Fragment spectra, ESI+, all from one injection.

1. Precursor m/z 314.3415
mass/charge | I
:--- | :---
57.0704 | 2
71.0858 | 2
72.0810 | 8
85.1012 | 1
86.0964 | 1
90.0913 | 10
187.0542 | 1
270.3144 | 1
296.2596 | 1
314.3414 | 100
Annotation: Likely hexadecyl-(2-hydroxyethyl)-dimethylazanium, CCCCCCCCCCCCCCCC[N+](C)(C)CCO or a close isomer (C20H44NO, [M]+). Class: Organonitrogen compounds. RT = 412 s.
Chance of each structure for C20H44NO [M]+: 0.74 hexadecyl-(2-hydroxyethyl)-dimethylazanium, CCCCCCCCCCCCCCCC[N+](C)(C)CCO | 0.26 not listed
Peaks: 314.3414 precursor | 90.0913 C4H12NO+ | 86.0964 C5H12N+ | 85.1012 C6H13+ | 72.0810 C4H10N+ | 71.0858 C5H11+ | 57.0704 C4H9+

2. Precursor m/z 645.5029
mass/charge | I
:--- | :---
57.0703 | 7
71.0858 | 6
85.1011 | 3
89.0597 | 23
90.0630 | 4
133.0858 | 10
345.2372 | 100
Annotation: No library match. Tentative formulas, best first: C35H69N2O8+ (score 0.14, explains 83%). By mass alone: 133.0858 C6H13O3+, 89.0597 C4H9O2+, 71.0858 C5H11+, 57.0703 C4H9+. RT = 421 s

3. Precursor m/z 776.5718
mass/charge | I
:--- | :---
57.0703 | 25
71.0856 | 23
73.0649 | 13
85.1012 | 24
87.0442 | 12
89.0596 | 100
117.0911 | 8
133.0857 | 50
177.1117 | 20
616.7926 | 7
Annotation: Ion C38H82NO14+, likely [M+NH4]+ of C38H78O14; structure open. Class: Organooxygen compounds. RT = 421 s.
Chance of each structure for C38H78O14 [M+NH4]+: 0.47 CCCCCCCCCCCCOCCOCCOCCOCCOCCOCCOCCOCCOCCOCCOCCOCCOCCO | 0.53 not listed
Peaks: 177.1117 C8H17O4+ | 133.0857 C6H13O3+ | 117.0911 C6H13O2+ | 89.0596 C4H9O2+ | 87.0442 C4H7O2+ | 85.1012 C6H13+ | 73.0649 C4H9O+ | 71.0856 C5H11+ | 57.0703 C4H9+

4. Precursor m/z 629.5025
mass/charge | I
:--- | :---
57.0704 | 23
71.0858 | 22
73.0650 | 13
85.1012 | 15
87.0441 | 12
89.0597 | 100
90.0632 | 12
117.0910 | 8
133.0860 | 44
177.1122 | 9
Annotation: Ion C32H70NO10+, likely [M+NH4]+ of C32H66O10; structure open. Class: Organooxygen compounds. What was isolated is the M+1 isotope of that ion. RT = 472 s

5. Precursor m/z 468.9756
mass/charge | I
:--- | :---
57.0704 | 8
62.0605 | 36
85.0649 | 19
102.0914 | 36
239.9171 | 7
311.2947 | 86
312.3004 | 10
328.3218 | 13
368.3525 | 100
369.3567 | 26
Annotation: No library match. No formula scored well. By mass alone: 102.0914 C5H12NO+, 85.0649 C5H9O+, 62.0605 C2H8NO+, 57.0704 C4H9+. RT = 489 s

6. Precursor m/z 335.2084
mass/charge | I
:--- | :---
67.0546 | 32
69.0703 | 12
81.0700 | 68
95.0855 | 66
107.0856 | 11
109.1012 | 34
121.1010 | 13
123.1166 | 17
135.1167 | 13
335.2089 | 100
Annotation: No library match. No formula scored well. By mass alone: 135.1167 C10H15+, 123.1166 C9H15+, 121.1010 C9H13+, 109.1012 C8H13+, 107.0856 C8H11+, 95.0855 C7H11+, 81.0700 C6H9+, 69.0703 C5H9+, 67.0546 C5H7+. RT = 496 s

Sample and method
Source given for the study: environmental samples
Mass spectrometer: Q Exactive
Sample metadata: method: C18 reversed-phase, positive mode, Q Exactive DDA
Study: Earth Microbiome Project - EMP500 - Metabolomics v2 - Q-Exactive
